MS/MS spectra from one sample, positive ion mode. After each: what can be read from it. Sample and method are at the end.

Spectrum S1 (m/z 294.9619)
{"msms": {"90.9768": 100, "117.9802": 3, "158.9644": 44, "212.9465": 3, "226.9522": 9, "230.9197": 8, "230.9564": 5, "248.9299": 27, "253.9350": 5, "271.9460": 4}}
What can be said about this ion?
Likely inorganic or metal-containing ion. Retention time: 0.6 min.

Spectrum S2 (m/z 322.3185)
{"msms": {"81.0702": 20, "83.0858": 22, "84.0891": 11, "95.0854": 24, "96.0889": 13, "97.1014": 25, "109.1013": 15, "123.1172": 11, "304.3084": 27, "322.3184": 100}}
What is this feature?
Tentative composition C22H41O+. What was isolated is the M+1 isotope of that ion. Retention time: 12.5 min.

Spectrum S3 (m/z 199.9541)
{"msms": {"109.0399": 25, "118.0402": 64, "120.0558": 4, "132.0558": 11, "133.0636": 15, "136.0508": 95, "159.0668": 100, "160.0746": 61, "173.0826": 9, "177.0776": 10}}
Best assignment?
No confident formula. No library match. Retention time: 11.8 min.

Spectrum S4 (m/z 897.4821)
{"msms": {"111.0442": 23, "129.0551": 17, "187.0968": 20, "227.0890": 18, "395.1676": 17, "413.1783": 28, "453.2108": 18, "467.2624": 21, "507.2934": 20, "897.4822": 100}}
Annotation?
Fragments with one fitting formula: 129.0551 C6H9O3+, 111.0442 C6H7O2+. No confident formula. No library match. Retention time: 11.0 min.

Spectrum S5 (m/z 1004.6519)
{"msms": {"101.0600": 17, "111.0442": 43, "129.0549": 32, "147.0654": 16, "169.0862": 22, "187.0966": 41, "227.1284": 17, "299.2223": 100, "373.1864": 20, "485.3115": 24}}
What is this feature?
Fragments with one fitting formula: 147.0654 C6H11O4+, 129.0549 C6H9O3+, 111.0442 C6H7O2+, 101.0600 C5H9O2+. No confident formula. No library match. Retention time: 12.0 min.

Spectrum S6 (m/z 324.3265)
{"msms": {"81.0701": [50, "C6H9+"], "83.0858": [68, "C6H11+"], "95.0857": [52, "C7H11+"], "97.1014": [71, "C7H13+"], "109.1016": [31, "C8H13+"], "111.1170": [32, "C8H15+"], "135.1170": [39, "C10H15+"], "289.2895": [41, "C21H37+"], "307.2993": [43, "C21H39O+"], "324.3267": [100, "precursor"]}}
What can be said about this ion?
Probably FA 21:1 amide, C21H41NO, as [M+H]+. Retention time: 12.1 min.

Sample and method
Source given for the study: environmental samples
Mass spectrometer: Q Exactive
Run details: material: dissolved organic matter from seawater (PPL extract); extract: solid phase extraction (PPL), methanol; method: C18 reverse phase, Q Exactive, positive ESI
Project: Lab ETNP 2017 and 2018
Tags: DOM, marine metabolomes
